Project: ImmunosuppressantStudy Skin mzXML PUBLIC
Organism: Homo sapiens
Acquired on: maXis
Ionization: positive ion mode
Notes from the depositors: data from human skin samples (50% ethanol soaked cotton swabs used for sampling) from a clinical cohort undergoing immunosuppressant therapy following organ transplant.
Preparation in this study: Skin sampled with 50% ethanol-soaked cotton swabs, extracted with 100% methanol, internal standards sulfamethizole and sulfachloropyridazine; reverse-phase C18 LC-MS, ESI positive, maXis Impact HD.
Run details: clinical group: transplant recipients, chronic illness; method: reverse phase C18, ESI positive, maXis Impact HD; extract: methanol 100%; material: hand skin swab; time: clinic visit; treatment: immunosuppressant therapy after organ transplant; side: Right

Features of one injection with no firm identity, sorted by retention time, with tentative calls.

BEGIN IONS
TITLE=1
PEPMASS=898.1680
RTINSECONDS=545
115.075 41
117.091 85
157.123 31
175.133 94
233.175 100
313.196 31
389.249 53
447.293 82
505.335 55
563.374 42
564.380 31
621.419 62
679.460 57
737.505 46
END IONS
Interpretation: Low-mass fragments fit 157.123 C9H17O2+, 117.091 C6H13O2+.

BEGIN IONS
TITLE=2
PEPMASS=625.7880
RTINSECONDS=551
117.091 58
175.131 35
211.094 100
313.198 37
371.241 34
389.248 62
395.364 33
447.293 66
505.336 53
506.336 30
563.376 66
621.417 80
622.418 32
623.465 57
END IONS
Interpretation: Low-mass fragments fit 117.091 C6H13O2+.

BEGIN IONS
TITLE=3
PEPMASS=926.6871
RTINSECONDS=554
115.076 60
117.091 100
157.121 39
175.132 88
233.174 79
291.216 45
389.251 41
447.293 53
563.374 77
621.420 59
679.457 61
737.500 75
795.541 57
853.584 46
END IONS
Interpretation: Low-mass fragments fit 115.076 C6H11O2+.

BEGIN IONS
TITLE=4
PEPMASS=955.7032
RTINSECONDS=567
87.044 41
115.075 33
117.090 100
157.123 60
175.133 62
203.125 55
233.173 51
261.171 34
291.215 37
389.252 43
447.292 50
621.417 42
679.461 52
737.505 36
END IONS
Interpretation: Low-mass fragments fit 87.044 C4H7O2+.

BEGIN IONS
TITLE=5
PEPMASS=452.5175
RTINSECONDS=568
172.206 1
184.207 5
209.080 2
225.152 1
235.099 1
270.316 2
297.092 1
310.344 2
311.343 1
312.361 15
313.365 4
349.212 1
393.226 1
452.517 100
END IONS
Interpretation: Tentative composition C31H66N+. This scan alone may not settle the call. (p = 0.79).
Chance of each structure for C31H66N [M]+: tris-decyl(methyl)azanium, CCCCCCCCCC[N+](C)(CCCCCCCCCC)CCCCCCCCCC: 0.45 | decyl(triheptyl)azanium, CCCCCCCCCC[N+](CCCCCCC)(CCCCCCC)CCCCCCC: 0.03 | not listed: 0.52

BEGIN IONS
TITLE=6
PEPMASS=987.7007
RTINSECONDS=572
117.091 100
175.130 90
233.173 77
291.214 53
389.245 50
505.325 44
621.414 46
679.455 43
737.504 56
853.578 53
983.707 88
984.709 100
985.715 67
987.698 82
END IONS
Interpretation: Unassigned.

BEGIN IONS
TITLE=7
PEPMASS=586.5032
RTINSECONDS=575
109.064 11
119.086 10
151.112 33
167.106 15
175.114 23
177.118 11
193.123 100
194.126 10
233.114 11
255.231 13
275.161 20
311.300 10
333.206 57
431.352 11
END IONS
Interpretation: Low-mass fragments fit 119.086 C9H11+.

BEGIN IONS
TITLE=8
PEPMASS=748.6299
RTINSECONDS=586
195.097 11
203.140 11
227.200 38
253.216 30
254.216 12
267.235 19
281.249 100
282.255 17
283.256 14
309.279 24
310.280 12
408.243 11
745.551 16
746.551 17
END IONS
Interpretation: No confident match or formula.

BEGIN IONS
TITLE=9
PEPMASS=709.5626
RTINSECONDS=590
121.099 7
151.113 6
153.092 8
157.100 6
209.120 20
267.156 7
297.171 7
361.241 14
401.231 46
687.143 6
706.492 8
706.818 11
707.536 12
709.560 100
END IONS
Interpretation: Low-mass fragments fit 157.100 C12H13+, 153.092 C9H13O2+.
